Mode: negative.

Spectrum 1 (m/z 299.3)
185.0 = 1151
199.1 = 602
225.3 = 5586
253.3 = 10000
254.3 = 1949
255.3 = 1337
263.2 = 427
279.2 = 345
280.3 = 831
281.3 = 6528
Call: Tentative composition C18H35O3-. This scan alone may not settle the call. Retention time: 100.0 min. Collision energy 35.

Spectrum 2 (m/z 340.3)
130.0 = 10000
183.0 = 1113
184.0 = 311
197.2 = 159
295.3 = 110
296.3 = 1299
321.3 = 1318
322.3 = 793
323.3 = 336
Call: Tentative composition C20H38NO3-. Retention time: 100.1 min. Collision energy 35.

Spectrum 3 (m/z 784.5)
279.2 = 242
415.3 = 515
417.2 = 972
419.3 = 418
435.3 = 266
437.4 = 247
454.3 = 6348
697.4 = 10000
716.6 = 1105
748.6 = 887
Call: Likely the lipid PS 36:3 (C42H76NO10P, [M-H]-). (p = 0.74). Retention time: 100.1 min. Collision energy 35.

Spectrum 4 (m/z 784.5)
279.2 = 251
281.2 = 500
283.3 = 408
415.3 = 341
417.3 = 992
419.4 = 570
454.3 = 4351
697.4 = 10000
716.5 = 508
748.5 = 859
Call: Tentative composition C42H75NO10P-. This scan alone may not settle the call. Retention time: 100.3 min. Collision energy 35.

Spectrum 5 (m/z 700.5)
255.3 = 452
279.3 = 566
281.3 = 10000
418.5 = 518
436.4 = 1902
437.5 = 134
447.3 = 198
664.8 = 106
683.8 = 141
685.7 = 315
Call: Tentative composition C39H75NO7P-. Retention time: 100.5 min. Collision energy 35.

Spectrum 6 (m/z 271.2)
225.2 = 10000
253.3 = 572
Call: Tentative composition C16H31O3-. This scan alone may not settle the call. Retention time: 100.5 min. Collision energy 35.

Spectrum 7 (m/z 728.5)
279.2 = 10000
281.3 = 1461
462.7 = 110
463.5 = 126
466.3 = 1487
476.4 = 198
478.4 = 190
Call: C40H75NO8P-; most likely C40H76NO8P as [M-H]-. No structure assigned. (p = 0.73). Retention time: 100.6 min. Collision energy 35.

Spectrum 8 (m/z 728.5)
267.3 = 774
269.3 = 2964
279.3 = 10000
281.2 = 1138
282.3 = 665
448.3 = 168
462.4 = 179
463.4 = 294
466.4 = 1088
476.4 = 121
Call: Tentative composition C40H75NO8P-. This scan alone may not settle the call. Retention time: 100.7 min. Collision energy 35.

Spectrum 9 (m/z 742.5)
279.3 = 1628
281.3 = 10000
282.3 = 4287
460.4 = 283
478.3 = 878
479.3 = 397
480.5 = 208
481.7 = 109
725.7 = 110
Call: Tentative composition C41H77NO8P-. This scan alone may not settle the call. Retention time: 100.7 min. Collision energy 35.

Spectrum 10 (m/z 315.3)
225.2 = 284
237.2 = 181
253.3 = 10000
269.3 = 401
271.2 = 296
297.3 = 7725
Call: Tentative composition C18H35O4-. Retention time: 100.8 min. Collision energy 35.

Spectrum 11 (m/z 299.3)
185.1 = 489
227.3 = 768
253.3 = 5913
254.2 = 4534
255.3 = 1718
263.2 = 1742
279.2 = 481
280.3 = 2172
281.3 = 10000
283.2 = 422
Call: Tentative composition C18H35O3-. This scan alone may not settle the call. Retention time: 100.8 min. Collision energy 35.

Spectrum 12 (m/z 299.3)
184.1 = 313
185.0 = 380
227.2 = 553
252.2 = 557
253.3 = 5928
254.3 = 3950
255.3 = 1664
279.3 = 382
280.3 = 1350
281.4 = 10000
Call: Tentative composition C18H35O3-. This scan alone may not settle the call. Retention time: 100.9 min. Collision energy 35.

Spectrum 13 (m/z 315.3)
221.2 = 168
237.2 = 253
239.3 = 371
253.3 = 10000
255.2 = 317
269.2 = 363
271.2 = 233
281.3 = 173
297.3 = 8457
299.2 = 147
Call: Tentative composition C18H35O4-. Retention time: 100.9 min. Collision energy 35.

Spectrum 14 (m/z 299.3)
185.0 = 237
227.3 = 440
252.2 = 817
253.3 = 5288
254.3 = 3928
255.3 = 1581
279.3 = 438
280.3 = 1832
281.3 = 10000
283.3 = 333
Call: The ion is C18H35O3-. Retention time: 100.9 min. Collision energy 35.

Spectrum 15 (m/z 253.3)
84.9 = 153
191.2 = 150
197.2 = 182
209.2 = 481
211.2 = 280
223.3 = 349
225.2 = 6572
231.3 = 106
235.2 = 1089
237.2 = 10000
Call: Tentative composition C17H33O-. Another ion of the same compound would help confirm this. Retention time: 100.9 min. Collision energy 35.

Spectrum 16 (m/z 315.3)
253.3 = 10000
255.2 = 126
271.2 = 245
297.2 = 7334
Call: Tentative composition C18H35O4-. Retention time: 101.3 min. Collision energy 35.

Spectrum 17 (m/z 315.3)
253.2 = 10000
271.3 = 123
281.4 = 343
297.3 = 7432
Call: Tentative composition C18H35O4-. Retention time: 101.3 min. Collision energy 35.

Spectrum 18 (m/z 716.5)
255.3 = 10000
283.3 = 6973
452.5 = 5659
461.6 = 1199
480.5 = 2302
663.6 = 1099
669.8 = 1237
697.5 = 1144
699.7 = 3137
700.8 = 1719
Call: Tentatively the lipid PE 34:1 (C39H76NO8P, [M-H]-). (p = 0.57). Retention time: 101.5 min. Collision energy 35.

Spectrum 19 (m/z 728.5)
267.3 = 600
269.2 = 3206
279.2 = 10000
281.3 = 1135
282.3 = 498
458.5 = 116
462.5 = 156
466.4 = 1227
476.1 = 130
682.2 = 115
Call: Tentative composition C40H75NO8P-. Retention time: 101.5 min. Collision energy 35.

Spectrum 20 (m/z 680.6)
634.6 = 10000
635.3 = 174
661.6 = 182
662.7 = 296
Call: Tentative composition C42H82NO5-. This scan alone may not settle the call. Retention time: 101.6 min. Collision energy 35.

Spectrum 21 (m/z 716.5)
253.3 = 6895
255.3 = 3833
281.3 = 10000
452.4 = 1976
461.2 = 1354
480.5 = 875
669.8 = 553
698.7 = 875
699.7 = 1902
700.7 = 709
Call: Tentative composition C39H75NO8P-. This scan alone may not settle the call. Retention time: 101.6 min. Collision energy 35.

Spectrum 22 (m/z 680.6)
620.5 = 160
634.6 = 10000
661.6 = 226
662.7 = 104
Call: Likely the lipid Cer 41:1;O2 (C41H81NO3, [M+HCOO]-). (p = 0.72). Retention time: 101.7 min. Collision energy 35.

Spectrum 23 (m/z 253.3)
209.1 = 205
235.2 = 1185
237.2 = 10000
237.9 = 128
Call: Tentative composition C17H33O-. Another ion of the same compound would help confirm this. Retention time: 101.9 min. Collision energy 35.

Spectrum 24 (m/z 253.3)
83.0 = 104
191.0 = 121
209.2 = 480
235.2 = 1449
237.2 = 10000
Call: Tentative composition C17H33O-. Another ion of the same compound would help confirm this. Retention time: 102.0 min. Collision energy 35.

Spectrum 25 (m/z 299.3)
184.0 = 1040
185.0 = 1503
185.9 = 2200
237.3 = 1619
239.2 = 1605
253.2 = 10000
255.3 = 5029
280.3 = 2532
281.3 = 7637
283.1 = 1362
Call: Tentative composition C18H35O3-. This scan alone may not settle the call. Retention time: 102.0 min. Collision energy 35.

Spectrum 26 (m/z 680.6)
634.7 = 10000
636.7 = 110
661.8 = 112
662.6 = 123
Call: Likely inorganic or metal-containing ion. (p = 0.65). Retention time: 102.0 min. Collision energy 35.

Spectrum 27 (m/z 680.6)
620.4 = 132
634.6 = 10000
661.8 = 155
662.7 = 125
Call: Likely inorganic or metal-containing ion. (p = 0.65). Retention time: 102.0 min. Collision energy 35.

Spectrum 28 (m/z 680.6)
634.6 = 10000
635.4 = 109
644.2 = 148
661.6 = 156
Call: Tentative composition C42H82NO5-. Retention time: 102.1 min. Collision energy 35.

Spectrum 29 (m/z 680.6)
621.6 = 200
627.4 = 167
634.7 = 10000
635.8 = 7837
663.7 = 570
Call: Likely inorganic or metal-containing ion. (p = 0.65). Retention time: 102.3 min. Collision energy 35.

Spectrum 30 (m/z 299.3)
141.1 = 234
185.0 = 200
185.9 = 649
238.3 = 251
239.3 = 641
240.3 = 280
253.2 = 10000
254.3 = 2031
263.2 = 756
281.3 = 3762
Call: Tentative composition C18H35O3-. This scan alone may not settle the call. Retention time: 102.4 min. Collision energy 35.

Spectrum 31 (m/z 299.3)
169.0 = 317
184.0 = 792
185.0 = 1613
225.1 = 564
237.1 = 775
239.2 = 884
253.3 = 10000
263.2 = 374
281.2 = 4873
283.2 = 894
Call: Tentative composition C18H35O3-. This scan alone may not settle the call. Retention time: 102.4 min. Collision energy 35.

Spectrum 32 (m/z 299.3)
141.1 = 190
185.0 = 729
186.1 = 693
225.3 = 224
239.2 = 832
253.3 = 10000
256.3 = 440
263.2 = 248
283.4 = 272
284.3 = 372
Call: Tentative composition C18H35O3-. This scan alone may not settle the call. Retention time: 102.4 min. Collision energy 35.

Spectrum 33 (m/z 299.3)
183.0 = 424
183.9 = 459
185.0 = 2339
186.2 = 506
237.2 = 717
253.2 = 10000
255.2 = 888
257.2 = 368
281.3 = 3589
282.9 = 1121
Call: Tentative composition C18H35O3-. This scan alone may not settle the call. Retention time: 102.5 min. Collision energy 35.

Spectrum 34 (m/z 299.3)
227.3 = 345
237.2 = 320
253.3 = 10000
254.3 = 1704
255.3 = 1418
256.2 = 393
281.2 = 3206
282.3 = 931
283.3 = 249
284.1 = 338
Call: Tentative composition C18H35O3-. Retention time: 102.5 min. Collision energy 35.

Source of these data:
Listed for the study as a whole: food metagenome, blank sample
Acquired on: LTQ-FT (Thermo Fisher Scientific)
This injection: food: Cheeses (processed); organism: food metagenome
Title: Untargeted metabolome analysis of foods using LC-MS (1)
